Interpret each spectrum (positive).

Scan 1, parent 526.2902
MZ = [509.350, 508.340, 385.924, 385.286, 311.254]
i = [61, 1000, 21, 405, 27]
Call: Composition C27H45NO7P+; not identified further. A better scan would help confirm this. Much of the strong signal is not assigned to this ion. tR 792 s.

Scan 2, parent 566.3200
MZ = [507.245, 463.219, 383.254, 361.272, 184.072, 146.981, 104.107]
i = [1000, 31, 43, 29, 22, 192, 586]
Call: Probably LPC 20:4, C28H50NO7P, as [M+Na]+. tR 796 s.
Assigned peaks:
- m/z 104.107 C5H14NO+
- m/z 146.981 C2H5NaO4P+
- m/z 507.245 C25H41NaO7P+ loss of C3H9N

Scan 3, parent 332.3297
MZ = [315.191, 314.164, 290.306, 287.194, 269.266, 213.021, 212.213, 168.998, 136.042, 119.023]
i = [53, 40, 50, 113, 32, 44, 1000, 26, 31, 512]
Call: Composition C23H42N+; not identified further. A better scan would help confirm this. Much of the strong signal is not assigned to this ion. tR 802 s.

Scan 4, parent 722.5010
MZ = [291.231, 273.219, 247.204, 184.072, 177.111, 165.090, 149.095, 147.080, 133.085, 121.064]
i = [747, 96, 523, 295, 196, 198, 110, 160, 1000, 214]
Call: [M+NH4]+ of C37H68O12; a weak lead is CCCCCCCCCc1ccc(OCCOCCOCCOCCOCCOCCOCCOCCOCCOCCOCCO)cc1 or something close to it. Class: Phenol ethers. tR 803 s.
Ranked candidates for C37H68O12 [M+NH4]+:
- CCCCCCCCCc1ccc(OCCOCCOCCOCCOCCOCCOCCOCCOCCOCCOCCO)cc1, p=0.27
- CCCCCCC(C)(C)c1ccc(OCCOCCOCCOCCOCCOCCOCCOCCOCCOCCOCCO)cc1, p=0.05
- CCC(C)CCC(CC)c1ccc(OCCOCCOCCOCCOCCOCCOCCOCCOCCOCCOCCO)cc1, p=0.05
- CCCCCC(C)(CC)c1ccc(OCCOCCOCCOCCOCCOCCOCCOCCOCCOCCOCCO)cc1, p=0.04
- something else, p=0.59
Assigned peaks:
- m/z 121.064 C8H9O+
- m/z 133.085 C6H13O3+
- m/z 147.080 C10H11O+
- m/z 149.095 C10H13O+
- m/z 165.090 C10H13O2+
- m/z 177.111 C8H17O4+
- m/z 184.072 C9H12O4+•
- m/z 247.204 C17H27O+
- m/z 273.219 C19H29O+
- m/z 291.231 C19H31O2+

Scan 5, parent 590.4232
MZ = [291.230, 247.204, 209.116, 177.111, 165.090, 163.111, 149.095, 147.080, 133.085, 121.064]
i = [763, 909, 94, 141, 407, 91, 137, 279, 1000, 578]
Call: [M+NH4]+ of C31H56O9; a weak lead is CCCCCCCCCc1ccc(OCCOCCOCCOCCOCCOCCOCCOCCO)cc1 or something close to it. Class: Phenol ethers. tR 804 s.
Ranked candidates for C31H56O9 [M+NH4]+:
- CCCCCCCCCc1ccc(OCCOCCOCCOCCOCCOCCOCCOCCO)cc1, p=0.22
- CCCCCCC(C)(C)c1ccc(OCCOCCOCCOCCOCCOCCOCCOCCO)cc1, p=0.08
- CCCCC(CCCC)c1ccc(OCCOCCOCCOCCOCCOCCOCCOCCO)cc1, p=0.04
- CCC(C)CCC(CC)c1ccc(OCCOCCOCCOCCOCCOCCOCCOCCO)cc1, p=0.04
- something else, p=0.62
Assigned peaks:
- m/z 121.064 C8H9O+
- m/z 147.080 C10H11O+
- m/z 149.095 C10H13O+
- m/z 163.111 C11H15O+
- m/z 165.090 C10H13O2+
- m/z 209.116 C12H17O3+
- m/z 247.204 C17H27O+
- m/z 291.230 C19H31O2+

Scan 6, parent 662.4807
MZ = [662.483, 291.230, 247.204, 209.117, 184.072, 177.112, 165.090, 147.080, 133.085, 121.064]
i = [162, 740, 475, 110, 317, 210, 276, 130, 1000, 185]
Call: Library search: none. Ranked ion formulas (unconfirmed): C35H68NO10+ 0.67. Assuming C35H68NO10+: assigned ions: 291.230 C19H31O2+, 247.204 C17H27O+, 209.117 C12H17O3+, 165.090 C10H13O2+, 147.080 C10H11O+, 121.064 C8H9O+. tR 806 s.

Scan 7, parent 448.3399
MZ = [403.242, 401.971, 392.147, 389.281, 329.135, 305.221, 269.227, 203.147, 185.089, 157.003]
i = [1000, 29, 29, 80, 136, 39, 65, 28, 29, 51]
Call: Best ion formula, uncertain: C27H46NO4+. Much of the strong signal is not assigned to this ion. tR 809 s.

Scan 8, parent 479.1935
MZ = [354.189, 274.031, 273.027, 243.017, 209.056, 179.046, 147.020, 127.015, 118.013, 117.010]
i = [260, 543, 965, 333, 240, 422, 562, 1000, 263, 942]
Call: Ion C21H37O8P2+, likely [M+H]+ of C21H36O8P2; structure open. A better scan would help confirm this. tR 812 s.
Ranked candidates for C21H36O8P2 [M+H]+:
- COP(=O)(OC)OCC1(CO)COP(Oc2ccc(C(C)(C)C)cc2C(C)(C)C)OC1 (in silico), p=0.10
- something else, p=0.90
Assigned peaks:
- m/z 127.015 C2H8O4P+
- m/z 147.020 C5H8O3P+
- m/z 179.046 C6H12O4P+
- m/z 209.056 C7H14O5P+
- m/z 243.017 C6H13O6P2+
- m/z 273.027 C7H15O7P2+

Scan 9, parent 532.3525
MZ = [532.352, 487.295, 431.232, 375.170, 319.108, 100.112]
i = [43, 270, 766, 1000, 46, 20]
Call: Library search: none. Ranked ion formulas (unconfirmed): C31H51NO4P+ 0.32. Mass differences fit C2H7N to 487.295. tR 817 s.

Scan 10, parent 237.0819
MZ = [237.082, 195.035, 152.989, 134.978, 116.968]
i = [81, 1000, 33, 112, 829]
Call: Probably not a sample metabolite as such: calcium adduct ion, CaC8H21O3S+. tR 818 s.

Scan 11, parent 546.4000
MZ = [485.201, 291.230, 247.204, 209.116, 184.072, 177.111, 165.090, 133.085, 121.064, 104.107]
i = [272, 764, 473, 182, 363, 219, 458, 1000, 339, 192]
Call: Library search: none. Formula: undetermined. By mass alone: 121.064 C8H9O+, 104.107 C5H14NO+. Often a marker: 104.107 (choline); isomers are possible. tR 825 s.

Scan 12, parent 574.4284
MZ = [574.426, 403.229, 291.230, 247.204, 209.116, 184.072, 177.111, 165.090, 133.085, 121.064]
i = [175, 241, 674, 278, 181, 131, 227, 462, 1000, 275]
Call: Best ion formula, uncertain: C31H60NO8+. tR 828 s.
Assigned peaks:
- m/z 121.064 C8H9O+
- m/z 165.090 C10H13O2+
- m/z 184.072 C9H12O4+•
- m/z 209.116 C12H17O3+
- m/z 247.204 C17H27O+
- m/z 291.230 C19H31O2+
- m/z 403.229 C20H35O8+
- m/z 574.426 precursor

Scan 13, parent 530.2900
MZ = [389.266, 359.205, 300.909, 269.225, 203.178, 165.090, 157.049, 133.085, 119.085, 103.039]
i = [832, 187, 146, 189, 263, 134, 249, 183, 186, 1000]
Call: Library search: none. Ranked ion formulas (unconfirmed): C24H45NNaO10+ 0.16. By mass alone: 119.085 C9H11+, 103.039 C4H7O3+. tR 830 s.

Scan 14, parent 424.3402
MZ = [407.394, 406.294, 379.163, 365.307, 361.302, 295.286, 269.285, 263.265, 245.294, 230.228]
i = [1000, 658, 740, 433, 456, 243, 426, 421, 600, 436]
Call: Best ion formula, uncertain: C25H46NO4+. Much of the strong signal is not assigned to this ion. tR 834 s.

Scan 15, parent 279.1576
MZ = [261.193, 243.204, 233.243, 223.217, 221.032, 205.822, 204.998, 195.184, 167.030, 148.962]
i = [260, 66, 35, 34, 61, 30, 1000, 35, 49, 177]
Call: Composition C16H23O4+; not identified further. A better scan would help confirm this. Much of the strong signal is not assigned to this ion. tR 839 s.

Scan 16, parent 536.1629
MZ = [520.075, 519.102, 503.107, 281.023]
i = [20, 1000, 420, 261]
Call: Reads as siloxane background ion. A better scan would help confirm this. tR 845 s.

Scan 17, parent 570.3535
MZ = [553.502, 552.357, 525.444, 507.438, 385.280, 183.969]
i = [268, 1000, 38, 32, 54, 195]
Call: Composition C30H53NO7P+; not identified further. A better scan would help confirm this. Much of the strong signal is not assigned to this ion. tR 849 s.

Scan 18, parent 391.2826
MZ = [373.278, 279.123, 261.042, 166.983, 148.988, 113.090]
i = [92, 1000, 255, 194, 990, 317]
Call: Best ion formula, uncertain: C24H39O4+. A better scan would help confirm this. Much of the strong signal is not assigned to this ion. tR 871 s.

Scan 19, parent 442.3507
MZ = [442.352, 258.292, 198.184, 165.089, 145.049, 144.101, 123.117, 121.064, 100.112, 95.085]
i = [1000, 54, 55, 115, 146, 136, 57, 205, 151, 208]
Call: Best ion formula, uncertain: C25H48NO5+. tR 874 s.
Assigned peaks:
- m/z 95.085 C7H11+
- m/z 100.112 C6H14N+
- m/z 121.064 C8H9O+
- m/z 144.101 C7H14NO2+
- m/z 145.049 C6H9O4+
- m/z 165.089 C10H13O2+
- m/z 198.184 C12H24NO+
- m/z 442.352 precursor

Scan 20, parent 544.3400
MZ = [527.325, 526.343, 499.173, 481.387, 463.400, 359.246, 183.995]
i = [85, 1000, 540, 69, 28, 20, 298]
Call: Composition C28H51NO7P+; not identified further. A better scan would help confirm this. Much of the strong signal is not assigned to this ion. tR 876 s.

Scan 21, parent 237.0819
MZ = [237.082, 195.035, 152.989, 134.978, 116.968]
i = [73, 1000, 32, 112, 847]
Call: Probably not a sample metabolite as such: calcium adduct ion, CaC8H21O3S+. tR 879 s.

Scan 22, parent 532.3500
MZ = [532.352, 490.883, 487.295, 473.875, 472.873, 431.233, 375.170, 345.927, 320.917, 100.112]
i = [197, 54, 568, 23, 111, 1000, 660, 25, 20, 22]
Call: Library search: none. Ranked ion formulas (unconfirmed): C33H46N3O3+ 0.20. Mass differences fit C2H7N to 487.295. tR 880 s.

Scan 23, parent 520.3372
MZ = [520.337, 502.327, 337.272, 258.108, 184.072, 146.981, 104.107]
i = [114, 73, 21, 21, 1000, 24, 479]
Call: Ion C26H51NO7P+, likely [M+H]+ of C26H50NO7P; structure open. tR 881 s.
Assigned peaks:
- m/z 104.107 C5H14NO+
- m/z 184.072 C5H15NO4P+
- m/z 502.327 C26H49NO6P+ loss of H2O
- m/z 520.337 precursor

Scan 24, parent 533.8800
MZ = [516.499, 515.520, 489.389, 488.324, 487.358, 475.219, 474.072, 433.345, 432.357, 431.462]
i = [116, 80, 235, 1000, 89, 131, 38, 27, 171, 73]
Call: Reads as inorganic or metal-containing ion. A better scan would help confirm this. tR 885 s.

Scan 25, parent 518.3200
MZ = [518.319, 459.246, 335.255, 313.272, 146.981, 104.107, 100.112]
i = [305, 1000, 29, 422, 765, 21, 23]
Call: Ion C24H50NNaO7P+, likely [M+Na]+ of C24H50NO7P; structure open. Class: Glycerophospholipids. tR 888 s.
Assigned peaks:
- m/z 146.981 C2H5NaO4P+
- m/z 313.272 C19H37O3+
- m/z 459.246 C21H41NaO7P+ loss of C3H9N
- m/z 518.319 precursor

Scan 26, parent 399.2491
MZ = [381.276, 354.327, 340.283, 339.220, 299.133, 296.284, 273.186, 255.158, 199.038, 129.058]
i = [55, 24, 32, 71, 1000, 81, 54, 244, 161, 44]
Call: Composition C18H40O7P+; not identified further. A better scan would help confirm this. Much of the strong signal is not assigned to this ion. tR 891 s.

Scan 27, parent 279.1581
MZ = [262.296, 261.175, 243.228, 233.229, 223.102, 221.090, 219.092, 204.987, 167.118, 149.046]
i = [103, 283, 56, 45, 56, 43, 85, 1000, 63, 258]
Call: Composition C16H23O4+; not identified further. A better scan would help confirm this. Much of the strong signal is not assigned to this ion. tR 902 s.

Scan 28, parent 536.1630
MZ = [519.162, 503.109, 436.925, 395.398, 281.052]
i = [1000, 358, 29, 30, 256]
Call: Reads as siloxane background ion. A better scan would help confirm this. tR 908 s.

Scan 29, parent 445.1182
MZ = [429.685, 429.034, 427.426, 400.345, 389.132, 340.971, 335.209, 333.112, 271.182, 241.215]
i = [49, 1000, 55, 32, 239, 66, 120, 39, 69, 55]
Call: Reads as siloxane background ion. A better scan would help confirm this. tR 911 s.

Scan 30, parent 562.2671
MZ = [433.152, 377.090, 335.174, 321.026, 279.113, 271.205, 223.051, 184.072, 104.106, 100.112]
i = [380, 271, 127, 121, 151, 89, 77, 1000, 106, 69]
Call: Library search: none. Formula: undetermined. By mass alone: 104.106 C5H14NO+, 100.112 C6H14N+. tR 911 s.

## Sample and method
Organism or sample type: Mus musculus
Mass spectrometer: LTQ Orbitrap Velos
Preparation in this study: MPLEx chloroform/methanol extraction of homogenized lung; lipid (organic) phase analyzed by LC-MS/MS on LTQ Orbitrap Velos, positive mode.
This injection: material: lung; method: lipidomics LC-MS/MS positive mode, LTQ Orbitrap Velos; time: 1 days
Data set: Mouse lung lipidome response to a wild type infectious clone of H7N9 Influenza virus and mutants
